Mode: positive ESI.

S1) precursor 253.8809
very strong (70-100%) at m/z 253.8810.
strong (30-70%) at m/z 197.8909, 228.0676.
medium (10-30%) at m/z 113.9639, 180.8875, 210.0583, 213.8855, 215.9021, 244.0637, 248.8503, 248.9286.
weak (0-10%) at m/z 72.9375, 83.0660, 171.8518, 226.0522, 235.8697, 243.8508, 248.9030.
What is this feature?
Likely inorganic or metal-containing ion. Eluted at 10.4 min.

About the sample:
Organism: Homo sapiens
Mass spectrometer: Q Exactive
Material: feces
Clinical group: rheumatoid arthritis
Treatment: Rox diet
Time: 14 days after diet start
Project: Pilot Data - Human Rheumatoid arthritis
